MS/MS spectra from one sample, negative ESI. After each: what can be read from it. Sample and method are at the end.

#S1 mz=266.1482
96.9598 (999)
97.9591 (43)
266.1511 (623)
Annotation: Likely inorganic or metal-containing ion. Confidence 0.80. The spectrum may be mixed. RT = 10.4 min Energy setting: 35.

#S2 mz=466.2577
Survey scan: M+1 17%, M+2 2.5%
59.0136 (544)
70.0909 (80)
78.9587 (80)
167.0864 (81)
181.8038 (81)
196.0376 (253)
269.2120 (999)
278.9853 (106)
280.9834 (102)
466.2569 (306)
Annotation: Ion formula probably C21H41NO8P-. A better scan would help confirm this. Confidence 0.73. RT = 10.2 min Energy setting: 35.
Peaks: 59.0136 C2H3O2-; 78.9587 O3P-; 167.0864 C13H11-; 196.0376 C5H11NO5P-; 269.2120 C16H29O3- (loss of C5H12NO5P); 466.2569 precursor

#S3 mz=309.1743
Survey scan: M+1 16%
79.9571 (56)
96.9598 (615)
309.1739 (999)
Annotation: Likely C12-ae1s (tentative), CCCCCCCCCCCCOCCOS(=O)(=O)O or a close isomer (C14H30O5S, [M-H]-). Class: Organic sulfuric acids and derivatives. Confidence 0.81. RT = 10.6 min Energy setting: 35.
Peaks: 96.9598 HO4S-; 309.1739 precursor
Candidates for C14H30O5S [M-H]-, with the chance of each: C12-ae1s (tentative), CCCCCCCCCCCCOCCOS(=O)(=O)O, p=81%; other, p=19%

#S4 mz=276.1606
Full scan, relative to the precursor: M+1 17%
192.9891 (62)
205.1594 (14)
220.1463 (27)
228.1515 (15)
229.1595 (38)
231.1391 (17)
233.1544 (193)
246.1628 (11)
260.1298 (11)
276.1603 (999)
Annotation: Likely 2,6-ditert-butyl-4-[(E)-2-nitroethenyl]phenol, CC(C)(C)c1cc(C=C[N+](=O)[O-])cc(C(C)(C)C)c1O (C16H23NO3, [M-H]-). Class: Benzene and substituted derivatives. Confidence 0.73. RT = 10.5 min Energy setting: 35.
Peaks: 205.1594 C14H21O- (*c1cc(C(C)(C)C)c(O)c(C(C)(C)C)c1); 220.1463 C14H20O2-•; 231.1391 C15H19O2- (loss of CH3NO); 233.1544 C15H21O2- (loss of HNCO); 260.1298 C15H18NO3- (loss of CH4); 276.1603 precursor
Candidates for C16H23NO3 [M-H]-, with the chance of each: 2,6-ditert-butyl-4-[(E)-2-nitroethenyl]phenol, CC(C)(C)c1cc(C=C[N+](=O)[O-])cc(C(C)(C)C)c1O, p=73%; other, p=27%

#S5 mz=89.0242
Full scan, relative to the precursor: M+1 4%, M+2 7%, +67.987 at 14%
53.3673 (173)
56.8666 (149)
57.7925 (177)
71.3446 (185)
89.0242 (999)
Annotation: Ion formula C3H5O3-; adduct and structure open. May be an in-source fragment. RT = 10.3 min Energy setting: 35.

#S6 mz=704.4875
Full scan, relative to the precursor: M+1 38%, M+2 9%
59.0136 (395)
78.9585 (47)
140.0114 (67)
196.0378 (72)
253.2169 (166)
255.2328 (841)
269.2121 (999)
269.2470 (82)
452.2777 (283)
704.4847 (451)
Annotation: Tentatively the lipid PE 32:1;O (C37H72NO9P, [M-H]-). Confidence 0.62. RT = 10.3 min Energy setting: 35.
Peaks: 59.0136 C2H3O2-; 78.9585 O3P-; 140.0114 C2H7NO4P-; 196.0378 C5H11NO5P-; 253.2169 C16H29O2-; 255.2328 C16H31O2-; 269.2121 C16H29O3-; 452.2777 C21H43NO7P-; 704.4847 precursor

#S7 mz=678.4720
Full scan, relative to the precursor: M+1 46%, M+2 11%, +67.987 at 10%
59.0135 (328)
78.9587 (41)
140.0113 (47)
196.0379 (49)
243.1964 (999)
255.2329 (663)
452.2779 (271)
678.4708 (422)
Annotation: Tentatively the lipid PE 30:0;O (C35H70NO9P, [M-H]-). Confidence 0.68. RT = 10.5 min Energy setting: 35.
Peaks: 59.0135 C2H3O2-; 78.9587 O3P-; 140.0113 C2H7NO4P-; 196.0379 C5H11NO5P-; 243.1964 C14H27O3-; 255.2329 C16H31O2-; 452.2779 C21H43NO7P-; 678.4708 precursor

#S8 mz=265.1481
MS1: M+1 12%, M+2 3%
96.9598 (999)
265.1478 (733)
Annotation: Likely Dodecyl sulfate, CCCCCCCCCCCCOS(=O)(=O)O or a close isomer (C12H26O4S, [M-H]-). Class: Organic sulfuric acids and derivatives. Confidence 0.79. RT = 10.2 min Energy setting: 35.
Peaks: 96.9598 HO4S- (loss of C12H24); 265.1478 precursor
Candidates for C12H26O4S [M-H]-, with the chance of each: Dodecyl sulfate, CCCCCCCCCCCCOS(=O)(=O)O, p=79%; other, p=21%

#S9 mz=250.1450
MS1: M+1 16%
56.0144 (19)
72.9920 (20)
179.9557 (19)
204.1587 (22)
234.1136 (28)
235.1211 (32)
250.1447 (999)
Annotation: C14H20NO3-; most likely C14H21NO3 as [M-H]-. No structure assigned. Confidence 0.83. RT = 10.4 min Energy setting: 35.
Peaks: 56.0144 C2H2NO- (loss of C12H18O2); 72.9920 C2HO3- (loss of C12H19N); 234.1136 C13H16NO3- (loss of CH4); 235.1211 C13H17NO3-•; 250.1447 precursor
Candidates for C14H21NO3 [M-H]-, with the chance of each: 2,4-di-tert-butyl-6-nitrophenol, CC(C)(C)c1cc([N+](=O)[O-])c(O)c(C(C)(C)C)c1, p=39%; other, p=61%

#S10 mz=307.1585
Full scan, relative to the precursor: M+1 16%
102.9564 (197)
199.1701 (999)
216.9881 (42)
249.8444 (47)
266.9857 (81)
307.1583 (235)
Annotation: Ion formula probably C14H27O5S-. Confidence 0.81. RT = 10.4 min Energy setting: 35.
Peaks: 199.1701 C12H23O2- (loss of C2H4O3S); 307.1583 precursor

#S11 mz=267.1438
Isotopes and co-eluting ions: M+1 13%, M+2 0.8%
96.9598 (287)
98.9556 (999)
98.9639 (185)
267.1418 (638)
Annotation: Likely inorganic or metal-containing ion. Confidence 0.80. RT = 10.3 min Energy setting: 35.

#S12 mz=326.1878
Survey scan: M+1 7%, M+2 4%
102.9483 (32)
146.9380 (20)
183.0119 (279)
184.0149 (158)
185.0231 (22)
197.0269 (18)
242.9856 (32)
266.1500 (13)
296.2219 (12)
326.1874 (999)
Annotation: [M-H]- of C18H30O3S; a weak lead is 4-dodecan-6-ylbenzenesulfonic acid, CCCCCCC(CCCCC)c1ccc(S(=O)(=O)O)cc1 or something close to it. Class: Benzene and substituted derivatives. The selected precursor is its M+1 isotope peak. Confidence 0.51. RT = 10.3 min Energy setting: 35.

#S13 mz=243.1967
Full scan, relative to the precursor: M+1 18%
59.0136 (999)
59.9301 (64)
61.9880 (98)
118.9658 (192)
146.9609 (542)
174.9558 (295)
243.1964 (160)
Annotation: C14H27O3-; most likely C14H28O3 as [M-H]-. No structure assigned. RT = 10.5 min Energy setting: 35.

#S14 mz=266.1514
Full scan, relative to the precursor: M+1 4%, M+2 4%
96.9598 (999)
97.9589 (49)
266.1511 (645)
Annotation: Likely Dodecyl sulfate, CCCCCCCCCCCCOS(=O)(=O)O or a close isomer (C12H26O4S, [M-H]-). Class: Organic sulfuric acids and derivatives. The selected precursor is its M+1 isotope peak. Confidence 0.74. RT = 10.3 min Energy setting: 35.

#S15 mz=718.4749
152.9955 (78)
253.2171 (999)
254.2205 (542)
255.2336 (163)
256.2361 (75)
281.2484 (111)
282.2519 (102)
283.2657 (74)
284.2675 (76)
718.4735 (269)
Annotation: Ion formula probably C38H70O10P-. RT = 10.6 min Energy setting: 35.

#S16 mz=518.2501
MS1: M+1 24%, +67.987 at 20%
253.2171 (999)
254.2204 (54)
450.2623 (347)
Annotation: Tentatively the lipid LPE 16:1 (C21H42NO7P, [M-H+HCOONa]-). This ion alone may not settle the call. Confidence 0.60. RT = 10.6 min Energy setting: 35.
Peaks: 253.2171 C16H29O2-; 450.2623 C21H41NO7P- (loss of CHNaO2)

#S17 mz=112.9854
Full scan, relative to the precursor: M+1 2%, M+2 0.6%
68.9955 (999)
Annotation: Likely Trifluoroacetic acid, O=C(O)C(F)(F)F (C2HF3O2, [M-H]-). Class: Carboxylic acids and derivatives. A better scan would help confirm this. Confidence 0.77. RT = 10.6 min Energy setting: 35.
Peaks: 68.9955 CF3- (loss of CO2)
Candidates for C2HF3O2 [M-H]-, with the chance of each: Trifluoroacetic acid, O=C(O)C(F)(F)F, p=77%; other, p=23%

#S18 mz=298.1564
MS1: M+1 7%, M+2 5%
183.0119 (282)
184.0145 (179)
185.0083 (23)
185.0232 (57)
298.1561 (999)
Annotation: C16H25O3S-; most likely C16H26O3S as [M-H]-. No structure assigned. Class: Benzene and substituted derivatives. The selected precursor is its M+1 isotope peak. Confidence 0.93. RT = 10.5 min Energy setting: 35.

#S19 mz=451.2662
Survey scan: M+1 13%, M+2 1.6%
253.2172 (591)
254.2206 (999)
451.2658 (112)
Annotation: Ion formula C21H41NO7P-; adduct and structure open. The selected precursor is its M+1 isotope peak. RT = 10.5 min Energy setting: 35.

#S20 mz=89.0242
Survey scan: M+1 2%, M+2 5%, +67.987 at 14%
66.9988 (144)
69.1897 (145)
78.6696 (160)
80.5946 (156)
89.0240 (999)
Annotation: Ion formula probably C3H5O3-. May be an in-source fragment. RT = 10.5 min Energy setting: 35.

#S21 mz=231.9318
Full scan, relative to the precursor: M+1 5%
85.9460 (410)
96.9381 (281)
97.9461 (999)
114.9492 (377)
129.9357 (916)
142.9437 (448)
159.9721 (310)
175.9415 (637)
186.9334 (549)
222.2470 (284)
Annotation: Likely inorganic or metal-containing ion. Confidence 0.80. RT = 10.4 min Energy setting: 35.

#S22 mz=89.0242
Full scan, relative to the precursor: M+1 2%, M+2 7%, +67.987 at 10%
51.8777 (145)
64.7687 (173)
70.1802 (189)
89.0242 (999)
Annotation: Ion formula probably C3H5O3-. May be an in-source fragment. RT = 10.4 min Energy setting: 35.

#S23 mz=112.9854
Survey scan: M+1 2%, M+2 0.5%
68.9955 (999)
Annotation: Likely Trifluoroacetic acid, O=C(O)C(F)(F)F (C2HF3O2, [M-H]-). Class: Carboxylic acids and derivatives. Confidence 0.81. RT = 10.3 min Energy setting: 35.
Peaks: 68.9955 CF3- (loss of CO2)
Candidates for C2HF3O2 [M-H]-, with the chance of each: Trifluoroacetic acid, O=C(O)C(F)(F)F, p=81%; other, p=19%

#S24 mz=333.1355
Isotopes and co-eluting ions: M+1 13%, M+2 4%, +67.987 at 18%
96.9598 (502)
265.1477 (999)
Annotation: Likely Dodecyl sulfate, CCCCCCCCCCCCOS(=O)(=O)O or a close isomer (C12H26O4S, [M-H+HCOONa]-). Class: Organic sulfuric acids and derivatives. This ion alone may not settle the call. Confidence 0.74. RT = 10.3 min Energy setting: 35.
Peaks: 96.9598 HO4S-; 265.1477 C12H25O4S- (loss of CHNaO2)

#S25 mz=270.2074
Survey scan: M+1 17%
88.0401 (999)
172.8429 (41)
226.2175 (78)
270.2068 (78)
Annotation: C15H28NO3-; most likely C15H29NO3 as [M-H]-. No structure assigned. Class: Carboxylic acids and derivatives. Confidence 0.84. RT = 10.3 min Energy setting: 35.
Peaks: 88.0401 C3H6NO2- (loss of C12H22O); 226.2175 C14H28NO- (loss of CO2); 270.2068 precursor
Candidates for C15H29NO3 [M-H]-, with the chance of each: N-Dodecanoyl-N-methylglycine, CCCCCCCCCCCC(=O)N(C)CC(=O)O, p=15%; 2-(dodecanoylamino)propanoic acid, CCCCCCCCCCCC(=O)NC(C)C(=O)O, p=13%; other, p=72%

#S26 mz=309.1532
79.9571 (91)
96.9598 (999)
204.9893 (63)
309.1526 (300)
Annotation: Probably not a sample metabolite as such: copper adduct ion, CuC17H28N-. Confidence 0.61. The spectrum may be mixed. RT = 10.5 min Energy setting: 35.

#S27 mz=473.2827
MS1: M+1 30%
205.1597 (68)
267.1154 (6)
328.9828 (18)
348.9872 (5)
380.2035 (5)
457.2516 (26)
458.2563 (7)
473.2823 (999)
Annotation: C28H42O4P-; most likely C28H43O4P as [M-H]-. No structure assigned. A better scan would help confirm this. Confidence 0.92. RT = 10.5 min Energy setting: 35.
Peaks: 205.1597 C14H21O-; 267.1154 C14H20O3P-; 457.2516 C27H38O4P- (loss of CH4); 473.2823 precursor
Candidates for C28H43O4P [M-H]-, with the chance of each: bis(2,4-ditert-butylphenyl) hydrogen phosphate, CC(C)(C)c1ccc(OP(=O)(O)Oc2ccc(C(C)(C)C)cc2C(C)(C)C)c(C(C)(C)C)c1, p=39%; bis(3,5-ditert-butyl-4-hydroxyphenyl)phosphinic acid, CC(C)(C)c1cc(P(=O)(O)c2cc(C(C)(C)C)c(O)c(C(C)(C)C)c2)cc(C(C)(C)C)c1O, p=10%; bis(3,5-ditert-butylphenyl) hydrogen phosphate, CC(C)(C)c1cc(OP(=O)(O)Oc2cc(C(C)(C)C)cc(C(C)(C)C)c2)cc(C(C)(C)C)c1, p=4%; other, p=47%

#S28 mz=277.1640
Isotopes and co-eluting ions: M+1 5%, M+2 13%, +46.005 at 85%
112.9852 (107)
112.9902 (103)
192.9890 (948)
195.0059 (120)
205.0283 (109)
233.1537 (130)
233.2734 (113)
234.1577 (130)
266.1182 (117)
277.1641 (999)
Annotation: Ion formula C16H22NO3-; adduct and structure open. The selected precursor is its M+1 isotope peak. RT = 10.5 min Energy setting: 35.

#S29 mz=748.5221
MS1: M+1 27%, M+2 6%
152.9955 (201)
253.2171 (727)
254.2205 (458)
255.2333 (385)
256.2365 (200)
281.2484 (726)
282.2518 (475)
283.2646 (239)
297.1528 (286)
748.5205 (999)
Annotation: Ion formula probably C40H76O10P-. RT = 10.6 min Energy setting: 35.

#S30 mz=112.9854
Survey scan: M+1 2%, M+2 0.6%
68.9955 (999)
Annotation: Likely Trifluoroacetic acid, O=C(O)C(F)(F)F (C2HF3O2, [M-H]-). Class: Carboxylic acids and derivatives. Confidence 0.81. RT = 10.4 min Energy setting: 35.
Peaks: 68.9955 CF3- (loss of CO2)
Candidates for C2HF3O2 [M-H]-, with the chance of each: Trifluoroacetic acid, O=C(O)C(F)(F)F, p=81%; other, p=19%

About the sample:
Source: Vibrio cholerae
Acquired on: Thermo Fusion Orbitrap
Study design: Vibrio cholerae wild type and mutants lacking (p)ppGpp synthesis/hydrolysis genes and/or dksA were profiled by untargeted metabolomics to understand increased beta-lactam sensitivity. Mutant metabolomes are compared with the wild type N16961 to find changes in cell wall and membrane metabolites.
Material: bacterial cells
Method: rp neg
Strain: N16961 background
Run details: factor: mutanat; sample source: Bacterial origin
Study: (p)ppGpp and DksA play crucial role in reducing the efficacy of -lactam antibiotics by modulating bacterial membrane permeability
